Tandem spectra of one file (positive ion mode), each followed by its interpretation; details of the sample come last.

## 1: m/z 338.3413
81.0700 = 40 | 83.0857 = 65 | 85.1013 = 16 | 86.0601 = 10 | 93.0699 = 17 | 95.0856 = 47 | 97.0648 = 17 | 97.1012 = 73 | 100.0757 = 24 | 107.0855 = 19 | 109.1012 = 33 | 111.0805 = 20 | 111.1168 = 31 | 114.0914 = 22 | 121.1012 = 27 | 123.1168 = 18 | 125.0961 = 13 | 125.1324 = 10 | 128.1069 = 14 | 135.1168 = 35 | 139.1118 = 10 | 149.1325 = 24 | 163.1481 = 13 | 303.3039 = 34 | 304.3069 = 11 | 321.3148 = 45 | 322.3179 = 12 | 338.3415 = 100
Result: Fragments: 321.3148 C22H41O+, 97.1012 C7H13+, 95.0856 C7H11+, 83.0857 C6H11+. C22H44NO+; most likely C22H43NO as [M+H]+. No structure assigned. Class: Fatty Acyls. Confidence 0.98. RT 6.2 min.

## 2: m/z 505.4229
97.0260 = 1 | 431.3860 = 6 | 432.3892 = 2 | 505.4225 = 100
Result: C30H58NaO4+; most likely C30H58O4 as [M+Na]+. No structure assigned. Another ion of the same compound would help confirm this. Confidence 0.90. RT 6.3 min.

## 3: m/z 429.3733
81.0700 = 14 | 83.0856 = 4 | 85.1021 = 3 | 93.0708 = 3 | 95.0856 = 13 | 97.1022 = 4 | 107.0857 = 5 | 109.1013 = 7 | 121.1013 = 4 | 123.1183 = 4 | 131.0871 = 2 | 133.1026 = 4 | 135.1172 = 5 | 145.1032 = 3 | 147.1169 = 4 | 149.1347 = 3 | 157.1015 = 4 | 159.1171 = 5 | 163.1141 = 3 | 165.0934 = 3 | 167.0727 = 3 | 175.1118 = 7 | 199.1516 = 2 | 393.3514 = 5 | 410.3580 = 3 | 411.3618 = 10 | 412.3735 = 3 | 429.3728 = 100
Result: Main product ions: 411.3618 C29H47O+, 95.0856 C7H11+, 81.0700 C6H9+. [M+H]+ of C29H48O2; a weak lead is CCC(CCC(C)C1CCC2C3C(=O)C=C4CC(O)CCC4(C)C3CCC12C)C(C)C or something close to it. Class: Steroids and steroid derivatives. Confidence 0.50. RT 6.4 min.
Structure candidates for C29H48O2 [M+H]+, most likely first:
- CCC(CCC(C)C1CCC2C3C(=O)C=C4CC(O)CCC4(C)C3CCC12C)C(C)C, p=24%
- 6alpha-hydroxystigmast-4-en-3-one, CCC(CCC(C)C1CCC2C3CC(O)C4=CC(=O)CCC4(C)C3CCC12C)C(C)C, p=10%
- CCC(CCC(C)C1CCC2C3C(C=O)=C4CC(O)CCC4(C)C3CCC12C)C(C)C, p=5%
- not listed, p=61%

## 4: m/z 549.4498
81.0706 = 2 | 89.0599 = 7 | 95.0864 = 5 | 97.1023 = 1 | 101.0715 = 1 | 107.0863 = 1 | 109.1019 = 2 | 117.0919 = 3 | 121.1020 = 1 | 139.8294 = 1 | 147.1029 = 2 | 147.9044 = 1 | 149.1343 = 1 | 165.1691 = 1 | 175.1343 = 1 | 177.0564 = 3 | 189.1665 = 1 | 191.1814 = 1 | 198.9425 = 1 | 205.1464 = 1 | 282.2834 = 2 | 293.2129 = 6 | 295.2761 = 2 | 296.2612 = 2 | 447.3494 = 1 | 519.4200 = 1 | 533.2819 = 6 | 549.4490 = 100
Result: Composition C32H62NaO5+; not identified further. This scan alone may not settle the call. RT 6.4 min.

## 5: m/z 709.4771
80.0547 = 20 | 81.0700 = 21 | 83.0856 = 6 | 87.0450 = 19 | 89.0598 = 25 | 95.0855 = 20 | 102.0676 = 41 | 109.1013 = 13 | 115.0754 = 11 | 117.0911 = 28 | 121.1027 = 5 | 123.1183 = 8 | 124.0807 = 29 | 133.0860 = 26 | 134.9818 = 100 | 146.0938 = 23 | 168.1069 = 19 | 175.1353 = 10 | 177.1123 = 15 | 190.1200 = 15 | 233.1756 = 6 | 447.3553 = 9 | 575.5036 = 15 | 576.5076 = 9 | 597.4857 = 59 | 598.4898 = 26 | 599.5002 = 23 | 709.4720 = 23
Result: Fragment formulas: 599.5002 C37H68NaO4+, 134.9818 CH5NaO4P+, 117.0911 C6H13O2+, 95.0855 C7H11+, 87.0450 C4H7O2+, 81.0700 C6H9+. [M+Na]+ of C38H71O8P; a weak lead is CCCCCC=CCC=CCCCCCCCCCC(=O)OC(COC(=O)CCCCCCCCCCCCC)COP(=O)(O)OC or something close to it. Class: Glycerophospholipids. Confidence 0.52. RT 6.4 min.
Structure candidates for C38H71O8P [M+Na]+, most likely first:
- CCCCCC=CCC=CCCCCCCCC(=O)OC(COC(=O)CCCCCCCCCCCCCCC)COP(=O)(O)OC, p=21%
- CCCC=CCC=CCCCCCCCC(=O)OC(COC(=O)CCCCCCCCCCCCCCCCC)COP(=O)(O)OC, p=4%
- CCCCCC=CCC=CCCCCCCCCCC(=O)OC(COC(=O)CCCCCCCCCCCCC)COP(=O)(O)OC, p=3%
- CCCCCCC=CCC=CCCCCCCCC(=O)OC(COC(=O)CCCCCCCCCCCCCC)COP(=O)(O)OC, p=3%
- not listed, p=69%

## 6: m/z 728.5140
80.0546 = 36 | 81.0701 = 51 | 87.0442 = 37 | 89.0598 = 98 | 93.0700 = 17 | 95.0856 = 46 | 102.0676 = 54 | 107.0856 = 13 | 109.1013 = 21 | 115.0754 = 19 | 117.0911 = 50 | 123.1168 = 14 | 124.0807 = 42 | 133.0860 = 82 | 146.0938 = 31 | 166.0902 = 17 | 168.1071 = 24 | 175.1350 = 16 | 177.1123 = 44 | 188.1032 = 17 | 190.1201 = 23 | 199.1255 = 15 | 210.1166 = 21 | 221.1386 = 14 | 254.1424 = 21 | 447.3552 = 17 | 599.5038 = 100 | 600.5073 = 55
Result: Tentative composition C40H73NO8P+. The selected precursor is its M+2 isotope peak. Confidence 0.52. RT 6.5 min.

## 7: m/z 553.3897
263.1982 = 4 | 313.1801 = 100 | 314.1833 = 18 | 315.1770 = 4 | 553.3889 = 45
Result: Fragments: 313.1801 C15H30NaO3S+, 263.1982 C15H28NaO2+. C30H58NaO5S+; most likely C30H58O5S as [M+Na]+. No structure assigned. Confidence 0.71. RT 6.6 min.
Structure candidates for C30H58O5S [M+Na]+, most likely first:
- Didodecyl 3,3'-sulphinylbispropionate, CCCCCCCCCCCCOC(=O)CC[S+]([O-])CCC(=O)OCCCCCCCCCCCC, p=37%
- not listed, p=63%

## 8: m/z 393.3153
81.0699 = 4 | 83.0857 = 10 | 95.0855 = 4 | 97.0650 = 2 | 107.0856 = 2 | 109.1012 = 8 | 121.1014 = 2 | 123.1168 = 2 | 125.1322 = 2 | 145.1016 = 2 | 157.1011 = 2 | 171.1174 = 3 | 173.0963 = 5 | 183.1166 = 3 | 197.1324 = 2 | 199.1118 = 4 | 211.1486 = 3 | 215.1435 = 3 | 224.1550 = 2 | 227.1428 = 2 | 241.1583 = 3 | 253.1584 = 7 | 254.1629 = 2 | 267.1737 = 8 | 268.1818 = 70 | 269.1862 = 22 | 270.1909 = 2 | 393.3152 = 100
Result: Peaks explained: 109.1012 C8H13+, 83.0857 C6H11+. [M+H]+ of C28H40O; best candidate, uncertain: Ergosta-4,6,8(14),22-tetraen-3-one, CC(C)C(C)C=CC(C)C1CCC2=C3C=CC4=CC(=O)CCC4(C)C3CCC21C. Confidence 0.53. RT 6.6 min.
Structure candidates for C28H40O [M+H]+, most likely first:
- Ergosta-4,6,8(14),22-tetraen-3-one, CC(C)C(C)C=CC(C)C1CCC2=C3C=CC4=CC(=O)CCC4(C)C3CCC21C, p=53%
- not listed, p=47%

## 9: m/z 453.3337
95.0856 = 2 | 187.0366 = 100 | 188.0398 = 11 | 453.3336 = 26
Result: Tentative composition C28H46NaO3+. Confidence 0.68. RT 6.6 min.
Structure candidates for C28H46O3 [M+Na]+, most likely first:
- Cc1cc(O)c(C=O)c2c1OC(C)(CCCC(C)CCCC(C)CCCC(C)C)CC2, p=18%
- CC1=C(C)C2=C(CCC(C)(CCCC(C)CCCC(C)CCCC(C)C)O2)C(=O)C1=O, p=10%
- Cc1c(O)cc2c(c1C=O)OC(C)(CCCC(C)CCCC(C)CCCC(C)C)CC2, p=7%
- CC(=CCC1=C(O)C(C)=C(C)C(=O)C1=O)CCCC(C)CCCC(C)CCCC(C)C, p=6%
- CC(=O)c1c(O)ccc2c1OC(C)(CCCC(C)CCCC(C)CCCC(C)C)CC2, p=5%
- not listed, p=54%

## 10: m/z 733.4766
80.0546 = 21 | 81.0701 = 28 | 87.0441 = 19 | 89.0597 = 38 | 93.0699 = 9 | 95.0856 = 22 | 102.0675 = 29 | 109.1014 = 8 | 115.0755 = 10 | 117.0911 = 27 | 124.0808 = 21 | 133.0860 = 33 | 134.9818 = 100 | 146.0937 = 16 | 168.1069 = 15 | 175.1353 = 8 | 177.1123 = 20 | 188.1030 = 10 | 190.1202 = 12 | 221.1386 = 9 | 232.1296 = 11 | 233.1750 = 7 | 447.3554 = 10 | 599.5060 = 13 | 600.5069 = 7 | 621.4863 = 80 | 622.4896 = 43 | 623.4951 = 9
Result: [M+Na]+ of C40H71O8P; a weak lead is CCCCCC=CCC=CCCCCCCCC(=O)OCC(COP(=O)(O)OC)OC(=O)CCCCCCCC=CCC=CCCCCC or something close to it. This scan alone may not settle the call. Confidence 0.56. RT 6.7 min.
Structure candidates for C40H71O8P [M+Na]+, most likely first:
- CCCCCC=CCC=CCCCCCCCC(=O)OCC(COP(=O)(O)OC)OC(=O)CCCCCCCC=CCC=CCCCCC, p=56%
- CCC=CCC=CCC=CCCCCCCCCCC(=O)OC(COC(=O)CCCCCCCC=CCCCCCC)COP(=O)(O)OC, p=3%
- not listed, p=41%

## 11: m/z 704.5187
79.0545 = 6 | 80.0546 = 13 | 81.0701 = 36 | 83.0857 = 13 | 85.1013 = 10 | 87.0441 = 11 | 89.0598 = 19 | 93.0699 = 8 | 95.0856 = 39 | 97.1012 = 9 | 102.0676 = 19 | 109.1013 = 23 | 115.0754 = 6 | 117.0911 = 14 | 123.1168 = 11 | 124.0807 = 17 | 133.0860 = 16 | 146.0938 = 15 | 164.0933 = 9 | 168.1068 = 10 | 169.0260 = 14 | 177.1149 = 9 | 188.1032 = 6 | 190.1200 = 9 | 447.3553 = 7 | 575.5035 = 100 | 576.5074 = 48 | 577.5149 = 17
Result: Main product ions: 575.5035 C37H67O4+, 95.0856 C7H11+. C38H75NO8P+; most likely C38H71O8P as [M+NH4]+. No structure assigned. Class: Glycerophospholipids. Confidence 0.92. RT 6.7 min.
Structure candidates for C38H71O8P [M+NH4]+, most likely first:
- CCCCCC=CCC=CCCCCCCCC(=O)OC(COC(=O)CCCCCCCCCCCCCCC)COP(=O)(O)OC, p=30%
- CCCCCC=CCC=CCCCCCCCC(=O)OCC(COP(=O)(O)OC)OC(=O)CCCCCCCCCCCCCCC (in silico), p=4%
- not listed, p=66%

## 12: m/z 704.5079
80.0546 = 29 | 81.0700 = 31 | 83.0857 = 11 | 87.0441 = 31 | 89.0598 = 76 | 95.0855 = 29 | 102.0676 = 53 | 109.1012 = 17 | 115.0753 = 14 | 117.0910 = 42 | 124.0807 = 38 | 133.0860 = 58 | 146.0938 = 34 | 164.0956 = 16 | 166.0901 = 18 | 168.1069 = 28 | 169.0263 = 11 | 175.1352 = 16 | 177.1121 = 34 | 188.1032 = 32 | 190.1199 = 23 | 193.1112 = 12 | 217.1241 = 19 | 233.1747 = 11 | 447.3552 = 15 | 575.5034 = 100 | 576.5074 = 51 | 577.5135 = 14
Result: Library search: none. Formula: undetermined. Low-mass fragments fit 133.0860 C6H13O3+, 117.0910 C6H13O2+, 115.0753 C6H11O2+, 109.1012 C8H13+, 95.0855 C7H11+, 89.0598 C4H9O2+, 87.0441 C4H7O2+, 81.0700 C6H9+. Often a marker: 133.0860 (polyethylene glycol unit), 89.0598 (polyethylene glycol unit); isomers are possible. RT 6.8 min.

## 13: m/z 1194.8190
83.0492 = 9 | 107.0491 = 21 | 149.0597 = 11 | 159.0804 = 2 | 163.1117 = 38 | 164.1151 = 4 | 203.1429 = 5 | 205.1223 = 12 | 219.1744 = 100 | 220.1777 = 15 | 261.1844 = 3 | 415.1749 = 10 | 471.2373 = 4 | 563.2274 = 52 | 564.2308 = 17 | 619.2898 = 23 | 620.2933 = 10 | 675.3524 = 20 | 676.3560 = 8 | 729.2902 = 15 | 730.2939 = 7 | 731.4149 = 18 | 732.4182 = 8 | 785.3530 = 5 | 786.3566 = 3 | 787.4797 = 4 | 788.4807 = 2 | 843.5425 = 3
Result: Fragments: 219.1744 C15H23O+, 163.1117 C11H15O+, 107.0491 C7H7O+. Likely Antioxidant 1010, CC(C)(C)c1cc(CCC(=O)OCC(COC(=O)CCc2cc(C(C)(C)C)c(O)c(C(C)(C)C)c2)(COC(=O)CCc2cc(C(C)(C)C)c(O)c(C(C)(C)C)c2)COC(=O)CCc2cc(C(C)(C)C)c(O)c(C(C)(C)C)c2)cc(C(C)(C)C)c1O (C73H108O12, [M+NH4]+). Confidence 0.84. RT 6.8 min.
Structure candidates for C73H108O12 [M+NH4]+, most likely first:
- Antioxidant 1010, CC(C)(C)c1cc(CCC(=O)OCC(COC(=O)CCc2cc(C(C)(C)C)c(O)c(C(C)(C)C)c2)(COC(=O)CCc2cc(C(C)(C)C)c(O)c(C(C)(C)C)c2)COC(=O)CCc2cc(C(C)(C)C)c(O)c(C(C)(C)C)c2)cc(C(C)(C)C)c1O, p=84%
- not listed, p=16%

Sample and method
Source: Zea mays with Bacillus subtilis
MS platform: Q-Exactive
Preparation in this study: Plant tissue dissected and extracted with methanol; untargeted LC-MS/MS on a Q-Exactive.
Extract: methanol
Treatment: Bacillus subtilis inoculation
Material: corn plant tissue
Title: Corn-Bacillus Interaction V
Keywords: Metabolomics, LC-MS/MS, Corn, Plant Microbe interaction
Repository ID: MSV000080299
